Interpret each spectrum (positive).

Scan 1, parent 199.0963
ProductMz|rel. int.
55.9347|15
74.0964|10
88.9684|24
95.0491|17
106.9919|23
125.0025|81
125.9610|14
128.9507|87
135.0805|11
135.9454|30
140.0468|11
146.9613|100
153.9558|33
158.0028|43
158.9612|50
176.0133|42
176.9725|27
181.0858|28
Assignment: C10H15O4+; most likely C10H14O4 as [M+H]+. No structure assigned. Much of the strong signal is not assigned to this ion. Retention time: 1.1 min.

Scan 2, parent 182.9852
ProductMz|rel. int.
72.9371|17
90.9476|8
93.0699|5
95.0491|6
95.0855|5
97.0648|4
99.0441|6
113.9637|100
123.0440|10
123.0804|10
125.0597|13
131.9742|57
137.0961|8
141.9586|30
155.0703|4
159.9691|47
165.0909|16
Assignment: Probably not a sample metabolite as such: iron adduct ion, FeC5H7N2O2+. A better scan would help confirm this. (p = 0.92). Retention time: 1.1 min.

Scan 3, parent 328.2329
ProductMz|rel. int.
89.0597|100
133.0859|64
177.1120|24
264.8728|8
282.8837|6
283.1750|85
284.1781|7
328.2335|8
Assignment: [M+NH4]+ of C14H30O7; best candidate, uncertain: CCOCCOCCOCCOCCOCCOCCO. Class: Organooxygen compounds. (p = 0.62). Retention time: 1.1 min.
Annotated peaks: 89.0597 C4H9O2+ | 133.0859 C6H13O3+ | 177.1120 C8H17O4+ | 283.1750 C12H27O7+ | 328.2335 C14H34NO7+ (precursor)
Candidates for C14H30O7 [M+NH4]+, with the chance of each: CCOCCOCCOCCOCCOCCOCCO: 0.62 | none of these: 0.38

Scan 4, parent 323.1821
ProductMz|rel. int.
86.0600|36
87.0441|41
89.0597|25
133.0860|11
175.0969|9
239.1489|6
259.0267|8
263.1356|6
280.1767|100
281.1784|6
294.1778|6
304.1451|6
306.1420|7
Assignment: Precursor loses HNCO to 280.1767. By mass alone: 133.0860 C6H13O3+, 89.0597 C4H9O2+, 87.0441 C4H7O2+, 86.0600 C4H8NO+. Retention time: 1.1 min.

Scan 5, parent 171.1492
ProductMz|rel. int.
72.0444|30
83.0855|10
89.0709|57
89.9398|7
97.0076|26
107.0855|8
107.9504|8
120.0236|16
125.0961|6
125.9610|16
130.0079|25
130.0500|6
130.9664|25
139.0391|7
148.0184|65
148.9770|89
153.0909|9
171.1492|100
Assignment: Tentative composition C9H19N2O+. A better scan would help confirm this. Much of the strong signal is not assigned to this ion. Retention time: 1.1 min.

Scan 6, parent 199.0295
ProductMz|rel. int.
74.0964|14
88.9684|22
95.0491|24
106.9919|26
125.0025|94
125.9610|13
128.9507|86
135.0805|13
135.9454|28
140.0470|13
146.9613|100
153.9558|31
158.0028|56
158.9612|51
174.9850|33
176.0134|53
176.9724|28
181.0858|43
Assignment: No annotation. Retention time: 1.1 min.

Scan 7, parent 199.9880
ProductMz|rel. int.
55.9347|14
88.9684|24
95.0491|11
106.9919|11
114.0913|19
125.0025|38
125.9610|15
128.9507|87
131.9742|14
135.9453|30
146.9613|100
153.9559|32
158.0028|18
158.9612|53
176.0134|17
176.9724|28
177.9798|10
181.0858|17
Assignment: Probably not a sample metabolite as such: iron adduct ion, FeC5H8N2O3+. (p = 0.95). Retention time: 1.2 min.

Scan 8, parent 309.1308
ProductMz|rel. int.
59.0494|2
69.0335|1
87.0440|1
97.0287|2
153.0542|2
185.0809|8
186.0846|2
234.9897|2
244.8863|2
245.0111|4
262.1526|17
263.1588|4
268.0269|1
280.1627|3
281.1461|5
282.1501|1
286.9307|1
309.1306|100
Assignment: Tentative composition C14H22NaO6+. This ion alone may not settle the call. Retention time: 1.2 min.

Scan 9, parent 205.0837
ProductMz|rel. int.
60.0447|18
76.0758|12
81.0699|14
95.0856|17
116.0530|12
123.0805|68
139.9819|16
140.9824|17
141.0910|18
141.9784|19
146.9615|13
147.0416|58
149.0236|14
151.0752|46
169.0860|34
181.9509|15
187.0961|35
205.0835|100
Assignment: Tentative composition C10H14NaO3+. (p = 0.59). Retention time: 1.2 min.
Annotated peaks: 81.0699 C6H9+ | 95.0856 C7H11+ | 123.0805 C8H11O+ | 141.0910 C8H13O2+ | 147.0416 C7H8NaO2+ | 151.0752 C9H11O2+ | 169.0860 C9H13O3+ | 205.0835 C10H14NaO3+ (precursor)

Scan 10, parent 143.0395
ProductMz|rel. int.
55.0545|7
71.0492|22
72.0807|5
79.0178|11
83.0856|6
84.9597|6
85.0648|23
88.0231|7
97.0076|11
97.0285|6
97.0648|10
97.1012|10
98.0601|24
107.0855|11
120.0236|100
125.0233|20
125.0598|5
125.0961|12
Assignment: By mass alone: 98.0601 C5H8NO+, 97.0648 C6H9O+, 71.0492 C4H7O+. Retention time: 1.2 min.

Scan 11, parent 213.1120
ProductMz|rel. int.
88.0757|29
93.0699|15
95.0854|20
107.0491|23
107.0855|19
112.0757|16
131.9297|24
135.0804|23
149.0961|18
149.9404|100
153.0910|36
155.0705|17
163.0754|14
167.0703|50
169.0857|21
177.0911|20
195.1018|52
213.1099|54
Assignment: Precursor loses H2O to 195.1018, 2 H2O to 177.0911, C2H6O to 167.0703, C2H4O2 to 153.0910. By mass alone: 167.0703 C9H11O3+, 155.0705 C8H11O3+, 153.0910 C9H13O2+, 149.0961 C10H13O+, 135.0804 C9H11O+, 107.0855 C8H11+, 107.0491 C7H7O+, 95.0854 C7H11+, 93.0699 C7H9+, 88.0757 C4H10NO+. Retention time: 1.2 min.

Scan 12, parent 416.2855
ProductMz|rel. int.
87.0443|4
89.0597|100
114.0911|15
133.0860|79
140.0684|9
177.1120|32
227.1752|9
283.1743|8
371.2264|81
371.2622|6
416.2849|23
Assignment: C18H42NO9+; most likely C18H38O9 as [M+NH4]+. No structure assigned. Class: Organooxygen compounds. (p = 0.82). Retention time: 1.3 min.
Annotated peaks: 87.0443 C4H7O2+ | 89.0597 C4H9O2+ | 133.0860 C6H13O3+ | 177.1120 C8H17O4+ | 283.1743 C12H27O7+ | 371.2264 C16H35O9+ | 416.2849 C18H42NO9+ (precursor)
Candidates for C18H38O9 [M+NH4]+, with the chance of each: 3,6,9,12,15,18,21,24-octaoxahexacosan-1-ol, CCOCCOCCOCCOCCOCCOCCOCCOCCO: 0.41 | none of these: 0.59

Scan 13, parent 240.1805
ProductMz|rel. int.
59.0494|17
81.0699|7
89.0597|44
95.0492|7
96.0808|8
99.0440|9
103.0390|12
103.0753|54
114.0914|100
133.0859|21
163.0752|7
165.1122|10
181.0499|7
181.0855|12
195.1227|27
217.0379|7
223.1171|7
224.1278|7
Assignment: Tentative composition C10H26NO5+. A better scan would help confirm this. (p = 0.85). Retention time: 1.3 min.
Annotated peaks: 59.0494 C3H7O+ | 81.0699 C6H9+ | 89.0597 C4H9O2+ | 95.0492 C6H7O+ | 99.0440 C5H7O2+ | 103.0390 C4H7O3+ | 103.0753 C5H11O2+ | 165.1122 C7H17O4+ | 195.1227 C8H19O5+

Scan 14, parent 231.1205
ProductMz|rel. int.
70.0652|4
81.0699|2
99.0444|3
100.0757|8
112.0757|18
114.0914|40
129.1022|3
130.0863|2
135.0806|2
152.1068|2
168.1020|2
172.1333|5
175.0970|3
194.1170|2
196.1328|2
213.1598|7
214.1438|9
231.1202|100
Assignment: Tentative composition C9H20NaO5+. This ion alone may not settle the call. Retention time: 1.4 min.

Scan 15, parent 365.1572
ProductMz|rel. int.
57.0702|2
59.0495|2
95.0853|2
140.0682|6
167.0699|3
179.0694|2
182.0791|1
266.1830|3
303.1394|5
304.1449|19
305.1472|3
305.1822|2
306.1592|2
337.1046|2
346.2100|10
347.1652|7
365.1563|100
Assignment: Tentative composition C14H30KO8+. This ion alone may not settle the call. Retention time: 1.4 min.

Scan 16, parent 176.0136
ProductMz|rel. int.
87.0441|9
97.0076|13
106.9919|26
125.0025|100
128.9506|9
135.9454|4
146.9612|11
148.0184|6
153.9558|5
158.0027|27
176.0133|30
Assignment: Precursor loses H2O to 158.0027. Retention time: 1.4 min.

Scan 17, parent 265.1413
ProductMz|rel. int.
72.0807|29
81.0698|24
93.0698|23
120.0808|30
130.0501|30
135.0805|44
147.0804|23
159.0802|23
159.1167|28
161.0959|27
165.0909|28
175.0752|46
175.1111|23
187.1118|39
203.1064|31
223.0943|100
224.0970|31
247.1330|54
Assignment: Precursor loses C3H6 to 223.0943. By mass alone: 130.0501 C5H8NO3+, 120.0808 C8H10N+, 93.0698 C7H9+, 81.0698 C6H9+, 72.0807 C4H10N+. Retention time: 1.4 min.

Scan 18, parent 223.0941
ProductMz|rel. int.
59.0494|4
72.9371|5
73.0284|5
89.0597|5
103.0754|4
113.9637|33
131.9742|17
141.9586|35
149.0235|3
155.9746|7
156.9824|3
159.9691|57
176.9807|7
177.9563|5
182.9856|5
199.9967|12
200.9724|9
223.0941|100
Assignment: Tentative composition C10H16NaO4+. This ion alone may not settle the call. Much of the strong signal is not assigned to this ion. Retention time: 1.4 min.

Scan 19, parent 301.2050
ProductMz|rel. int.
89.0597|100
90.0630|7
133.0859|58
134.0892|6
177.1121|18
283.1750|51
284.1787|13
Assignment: [M+NH4]+ of C12H26O7; best candidate, uncertain: Hexaethylene glycol, OCCOCCOCCOCCOCCOCCO. The selected precursor is its M+1 isotope peak. (p = 0.61). Retention time: 1.4 min.

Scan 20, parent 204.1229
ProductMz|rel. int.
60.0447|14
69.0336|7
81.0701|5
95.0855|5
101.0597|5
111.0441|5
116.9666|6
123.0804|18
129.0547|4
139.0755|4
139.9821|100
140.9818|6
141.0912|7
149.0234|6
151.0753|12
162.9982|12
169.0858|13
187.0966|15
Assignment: C9H18NO4+; most likely C9H14O4 as [M+NH4]+. No structure assigned. Much of the strong signal is not assigned to this ion. Retention time: 1.4 min.

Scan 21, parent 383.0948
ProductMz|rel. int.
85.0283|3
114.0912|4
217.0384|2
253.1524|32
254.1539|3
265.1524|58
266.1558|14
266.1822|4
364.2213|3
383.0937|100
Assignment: Tentative composition C15H20NaO10+. A better scan would help confirm this. Retention time: 1.4 min.

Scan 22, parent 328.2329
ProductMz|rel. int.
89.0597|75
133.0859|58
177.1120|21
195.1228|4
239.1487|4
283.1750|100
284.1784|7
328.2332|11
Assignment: [M+NH4]+ of C14H30O7; best candidate, uncertain: CCOCCOCCOCCOCCOCCOCCO. Class: Organooxygen compounds. (p = 0.63). Retention time: 1.4 min.
Annotated peaks: 89.0597 C4H9O2+ | 133.0859 C6H13O3+ | 177.1120 C8H17O4+ | 195.1228 C8H19O5+ | 239.1487 C10H23O6+ | 283.1750 C12H27O7+ | 328.2332 C14H34NO7+ (precursor)
Candidates for C14H30O7 [M+NH4]+, with the chance of each: CCOCCOCCOCCOCCOCCOCCO: 0.63 | none of these: 0.37

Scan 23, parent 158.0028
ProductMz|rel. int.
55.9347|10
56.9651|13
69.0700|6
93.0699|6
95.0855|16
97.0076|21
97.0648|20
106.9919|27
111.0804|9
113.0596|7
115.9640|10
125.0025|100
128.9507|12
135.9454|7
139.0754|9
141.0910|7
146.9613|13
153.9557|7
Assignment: Unknown. Retention time: 1.5 min.

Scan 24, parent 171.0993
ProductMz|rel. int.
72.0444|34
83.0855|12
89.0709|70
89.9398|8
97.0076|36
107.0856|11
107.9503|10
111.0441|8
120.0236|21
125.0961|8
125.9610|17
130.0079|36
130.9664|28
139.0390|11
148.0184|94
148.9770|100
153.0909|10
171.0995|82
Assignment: By mass alone: 111.0441 C6H7O2+. Retention time: 1.5 min.

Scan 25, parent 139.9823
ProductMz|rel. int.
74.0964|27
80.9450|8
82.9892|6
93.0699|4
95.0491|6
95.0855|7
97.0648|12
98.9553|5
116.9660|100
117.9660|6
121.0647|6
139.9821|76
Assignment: Unassigned. Retention time: 1.5 min.

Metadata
Source given for the study: built environment
Instrument: Q Exactive
This injection: material: cloth surface swab; extract: 50% ethanol; surface location: couch_Rarmrest; setting: office building; method: C18 positive ESI Q Exactive Plus
Data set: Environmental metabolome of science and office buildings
Keywords: built environment
